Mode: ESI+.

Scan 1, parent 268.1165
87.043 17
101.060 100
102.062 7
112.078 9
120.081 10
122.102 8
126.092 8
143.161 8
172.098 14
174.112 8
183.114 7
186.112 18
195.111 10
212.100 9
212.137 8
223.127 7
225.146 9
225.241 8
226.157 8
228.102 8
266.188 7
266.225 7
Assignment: Small ions: 112.078 C6H10NO+, 87.043 C4H7O2+. Candidate ion formulas, none certain: C13H18NO5+, score 0.20. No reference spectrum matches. RT 11.0 min.

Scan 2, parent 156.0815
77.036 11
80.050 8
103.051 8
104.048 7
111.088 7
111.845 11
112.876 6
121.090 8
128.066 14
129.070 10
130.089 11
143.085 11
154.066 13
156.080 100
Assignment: C11H10N+; most likely C11H9N as [M+H]+. No structure assigned. RT 11.4 min.

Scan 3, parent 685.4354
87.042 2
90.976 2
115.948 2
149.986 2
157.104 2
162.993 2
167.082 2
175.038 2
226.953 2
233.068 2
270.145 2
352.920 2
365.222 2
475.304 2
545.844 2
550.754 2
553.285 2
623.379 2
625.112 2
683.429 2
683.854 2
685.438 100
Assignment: The ion is C42H63NaO4P+. This ion alone may not settle the call. RT 11.4 min.

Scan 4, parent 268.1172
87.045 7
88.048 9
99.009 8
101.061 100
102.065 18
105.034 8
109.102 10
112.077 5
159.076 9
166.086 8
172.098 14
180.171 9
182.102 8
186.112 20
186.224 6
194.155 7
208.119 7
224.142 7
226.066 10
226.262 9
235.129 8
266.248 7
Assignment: Candidate ion formulas, none certain: C13H18NO5+, score 0.57. If C13H18NO5+: main product ions: 186.112 C9H16NO3+, 172.098 C8H14NO3+, 166.086 C9H12NO2+, 112.077 C6H10NO+, 109.102 C8H13+, 105.034 C7H5O+, 101.061 C5H9O2+, 99.009 C4H3O3+, 87.045 C4H7O2+. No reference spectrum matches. RT 12.1 min.

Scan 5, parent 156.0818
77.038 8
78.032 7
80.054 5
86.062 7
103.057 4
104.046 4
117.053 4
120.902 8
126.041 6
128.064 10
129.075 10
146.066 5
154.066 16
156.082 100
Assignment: Tentative composition C11H10N+. RT 12.4 min.

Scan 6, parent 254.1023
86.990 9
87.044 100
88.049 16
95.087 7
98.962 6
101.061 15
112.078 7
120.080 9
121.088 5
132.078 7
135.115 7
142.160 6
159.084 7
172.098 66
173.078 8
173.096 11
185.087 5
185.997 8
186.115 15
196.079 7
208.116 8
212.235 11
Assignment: Tentatively 2-[acetyl(2-acetyloxyethyl)amino]ethyl acetate, CC(=O)OCCN(CCOC(C)=O)C(C)=O (C10H17NO5, [M+Na]+). This scan alone may not settle the call. RT 12.5 min.
Annotated peaks: m/z 186.115 C9H16NO3+ (loss of CHNaO2) | m/z 173.078 C6H14NaO4+ (loss of C4H3NO) | m/z 172.098 C8H14NO3+ (loss of C2H3NaO2) | m/z 132.078 C7H11NNa+ | m/z 101.061 C5H9O2+ | m/z 95.087 C7H11+ | m/z 87.044 C4H7O2+
Structure candidates for C10H17NO5 [M+Na]+, most likely first: 0.57 2-[acetyl(2-acetyloxyethyl)amino]ethyl acetate, CC(=O)OCCN(CCOC(C)=O)C(C)=O | 0.43 none of these

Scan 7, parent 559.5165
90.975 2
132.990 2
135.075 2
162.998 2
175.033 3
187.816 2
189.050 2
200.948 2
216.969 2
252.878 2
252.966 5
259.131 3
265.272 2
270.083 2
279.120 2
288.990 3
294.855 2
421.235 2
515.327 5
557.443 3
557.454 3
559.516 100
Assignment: Tentative composition C34H68N2NaO2+. This ion alone may not settle the call. RT 12.8 min.

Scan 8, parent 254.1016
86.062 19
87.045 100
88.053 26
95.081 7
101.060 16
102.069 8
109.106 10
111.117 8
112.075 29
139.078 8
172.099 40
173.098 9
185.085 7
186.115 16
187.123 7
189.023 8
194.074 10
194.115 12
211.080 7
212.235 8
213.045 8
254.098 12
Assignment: C10H17NNaO5+; most likely C10H17NO5 as [M+Na]+. No structure assigned. This scan alone may not settle the call. RT 13.0 min.
Annotated peaks: m/z 254.098 C10H17NNaO5+ (precursor) | m/z 172.099 C8H14NO3+ (loss of C2H3NaO2) | m/z 111.117 C8H15+ | m/z 101.060 C5H9O2+ | m/z 87.045 C4H7O2+
Structure candidates for C10H17NO5 [M+Na]+, most likely first: 0.37 2-[acetyl(2-acetyloxyethyl)amino]ethyl acetate, CC(=O)OCCN(CCOC(C)=O)C(C)=O | 0.63 none of these

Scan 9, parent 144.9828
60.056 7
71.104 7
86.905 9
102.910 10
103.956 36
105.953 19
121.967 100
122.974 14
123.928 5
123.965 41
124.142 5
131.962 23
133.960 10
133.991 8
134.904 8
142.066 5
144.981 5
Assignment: Reads as inorganic or metal-containing ion. RT 13.5 min.

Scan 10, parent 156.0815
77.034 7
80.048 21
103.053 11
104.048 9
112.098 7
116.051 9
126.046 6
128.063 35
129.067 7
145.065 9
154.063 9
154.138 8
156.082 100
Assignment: C11H10N+; most likely C11H9N as [M+H]+. No structure assigned. This scan alone may not settle the call. RT 13.6 min.
Annotated peaks: m/z 156.082 C11H10N+ (precursor) | m/z 116.051 C8H6N+ (loss of C3H4) | m/z 80.048 C5H6N+ (loss of C6H4)
Structure candidates for C11H9N [M+H]+, most likely first: 0.31 4-phenylpyridine, c1ccc(-c2ccncc2)cc1 | 0.04 2-methyl-3H-indene-1-carbonitrile, CC1=C(C#N)c2ccccc2C1 | 0.65 none of these

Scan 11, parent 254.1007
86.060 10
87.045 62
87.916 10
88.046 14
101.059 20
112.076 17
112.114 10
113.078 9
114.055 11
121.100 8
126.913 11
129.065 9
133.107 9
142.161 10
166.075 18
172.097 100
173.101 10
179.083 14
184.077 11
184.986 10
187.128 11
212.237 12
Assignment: Tentative composition C10H17NNaO5+. Likely class: Carboxylic acids and derivatives. This scan alone may not settle the call. RT 13.6 min.
Annotated peaks: m/z 172.097 C8H14NO3+ (loss of C2H3NaO2) | m/z 114.055 C5H8NO2+ | m/z 112.076 C6H10NO+ | m/z 101.059 C5H9O2+ | m/z 87.045 C4H7O2+ | m/z 86.060 C4H8NO+

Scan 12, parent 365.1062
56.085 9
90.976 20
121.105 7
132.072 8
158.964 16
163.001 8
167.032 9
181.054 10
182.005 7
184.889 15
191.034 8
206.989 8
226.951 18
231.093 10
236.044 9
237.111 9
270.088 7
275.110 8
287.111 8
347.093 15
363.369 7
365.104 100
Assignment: Tentative composition C12H22NaO11+. This scan alone may not settle the call. RT 14.0 min.

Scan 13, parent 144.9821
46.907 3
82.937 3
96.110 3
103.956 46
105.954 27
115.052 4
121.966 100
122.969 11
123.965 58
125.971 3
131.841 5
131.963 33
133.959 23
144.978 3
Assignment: Reads as inorganic or metal-containing ion. RT 14.0 min.

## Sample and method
Species: Homo sapiens
Acquired on: maXis
Method: RPLC positive mode, maXis impact HD
Material: breast milk
Dataset: human breast milk metabolomics (positive mode)
